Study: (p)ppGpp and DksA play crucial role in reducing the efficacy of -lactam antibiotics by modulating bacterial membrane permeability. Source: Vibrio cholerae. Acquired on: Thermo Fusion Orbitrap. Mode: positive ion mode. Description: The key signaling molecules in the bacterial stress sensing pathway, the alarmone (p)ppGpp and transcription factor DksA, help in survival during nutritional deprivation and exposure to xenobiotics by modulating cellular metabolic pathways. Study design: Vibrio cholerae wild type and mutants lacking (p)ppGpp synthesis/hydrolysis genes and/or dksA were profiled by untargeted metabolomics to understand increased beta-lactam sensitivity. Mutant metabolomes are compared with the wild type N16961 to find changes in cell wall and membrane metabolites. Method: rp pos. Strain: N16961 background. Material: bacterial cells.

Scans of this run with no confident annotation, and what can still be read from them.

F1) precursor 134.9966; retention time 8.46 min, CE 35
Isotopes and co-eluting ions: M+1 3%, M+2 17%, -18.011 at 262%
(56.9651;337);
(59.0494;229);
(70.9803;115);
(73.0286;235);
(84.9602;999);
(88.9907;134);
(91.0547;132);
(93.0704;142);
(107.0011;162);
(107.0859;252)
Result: Probably not a sample metabolite as such: calcium adduct ion, CaC2H7O4+. (p = 0.78)

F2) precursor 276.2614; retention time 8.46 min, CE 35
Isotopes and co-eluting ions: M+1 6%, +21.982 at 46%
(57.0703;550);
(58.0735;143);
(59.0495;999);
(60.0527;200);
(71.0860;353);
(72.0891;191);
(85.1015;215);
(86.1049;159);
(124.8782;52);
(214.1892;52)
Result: Likely formula C16H34O3 ([M+H]+, ion C16H35O3+). What was isolated is the M+1 isotope of that ion. (p = 0.92)

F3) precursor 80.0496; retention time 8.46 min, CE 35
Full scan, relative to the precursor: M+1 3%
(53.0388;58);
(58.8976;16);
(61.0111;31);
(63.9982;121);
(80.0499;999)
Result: Ion formula probably C5H6N+.

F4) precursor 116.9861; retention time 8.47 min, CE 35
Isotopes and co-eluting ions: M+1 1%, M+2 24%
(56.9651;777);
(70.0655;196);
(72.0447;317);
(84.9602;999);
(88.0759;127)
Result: Reads as inorganic or metal-containing ion. This scan alone may not settle the call. (p = 0.78)

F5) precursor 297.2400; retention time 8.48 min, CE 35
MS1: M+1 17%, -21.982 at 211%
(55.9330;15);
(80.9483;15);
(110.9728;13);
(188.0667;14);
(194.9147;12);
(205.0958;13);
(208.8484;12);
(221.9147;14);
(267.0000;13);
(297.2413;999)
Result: Ion formula C16H34NaO3+; adduct and structure open. This ion alone may not settle the call.

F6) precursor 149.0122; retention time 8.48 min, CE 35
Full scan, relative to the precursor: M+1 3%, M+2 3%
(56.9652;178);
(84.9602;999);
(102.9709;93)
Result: Probably not a sample metabolite as such: calcium adduct ion, CaC3H9O4+. (p = 0.96)

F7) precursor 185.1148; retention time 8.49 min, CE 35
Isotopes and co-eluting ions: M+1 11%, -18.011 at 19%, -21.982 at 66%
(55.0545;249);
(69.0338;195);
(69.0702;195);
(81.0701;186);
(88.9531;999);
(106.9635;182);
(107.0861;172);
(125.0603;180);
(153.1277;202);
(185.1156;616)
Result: Ion formula probably C8H18NaO3+.

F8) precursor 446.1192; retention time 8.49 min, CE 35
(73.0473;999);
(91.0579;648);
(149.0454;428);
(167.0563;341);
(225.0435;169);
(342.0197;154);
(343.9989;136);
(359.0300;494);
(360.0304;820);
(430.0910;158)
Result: Reads as siloxane background ion. (p = 0.95)

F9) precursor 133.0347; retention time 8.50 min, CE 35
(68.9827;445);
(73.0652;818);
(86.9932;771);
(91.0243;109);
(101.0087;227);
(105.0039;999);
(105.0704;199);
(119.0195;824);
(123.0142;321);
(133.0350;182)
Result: Probably not a sample metabolite as such: magnesium adduct ion, MgC3H9O4+. (p = 0.97) The spectrum may be mixed.

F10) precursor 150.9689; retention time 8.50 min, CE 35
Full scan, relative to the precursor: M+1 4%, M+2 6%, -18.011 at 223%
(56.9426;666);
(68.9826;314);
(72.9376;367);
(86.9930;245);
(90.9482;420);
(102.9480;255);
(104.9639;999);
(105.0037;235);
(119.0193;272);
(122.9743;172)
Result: Reads as inorganic or metal-containing ion. (p = 0.80)

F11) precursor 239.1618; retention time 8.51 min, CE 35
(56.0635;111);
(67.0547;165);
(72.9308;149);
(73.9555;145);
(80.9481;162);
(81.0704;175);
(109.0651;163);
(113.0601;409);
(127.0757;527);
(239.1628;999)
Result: Formula candidates: C12H24NaO3+, score 0.28. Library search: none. The spectrum may be mixed.

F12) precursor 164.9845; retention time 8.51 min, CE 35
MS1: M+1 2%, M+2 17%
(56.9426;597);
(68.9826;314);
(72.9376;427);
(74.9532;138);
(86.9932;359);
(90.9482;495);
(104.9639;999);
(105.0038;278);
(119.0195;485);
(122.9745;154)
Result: Reads as inorganic or metal-containing ion. (p = 0.80)

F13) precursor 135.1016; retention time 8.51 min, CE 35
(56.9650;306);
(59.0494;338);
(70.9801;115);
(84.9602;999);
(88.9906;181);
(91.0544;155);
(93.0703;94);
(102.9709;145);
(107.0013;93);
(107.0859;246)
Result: Ion formula probably C6H15O3+. Some main peaks are unassigned, so the spectrum may be mixed. The spectrum may be mixed.

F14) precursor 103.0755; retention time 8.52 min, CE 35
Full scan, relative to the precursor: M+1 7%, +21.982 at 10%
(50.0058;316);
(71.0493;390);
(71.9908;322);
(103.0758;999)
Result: Likely formula C5H10O2 ([M+H]+, ion C5H11O2+).

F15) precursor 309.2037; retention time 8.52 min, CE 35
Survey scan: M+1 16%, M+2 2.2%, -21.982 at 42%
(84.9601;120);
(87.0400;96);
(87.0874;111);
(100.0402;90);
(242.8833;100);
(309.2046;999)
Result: Ion formula C16H30NaO4+; adduct and structure open. This ion alone may not settle the call.
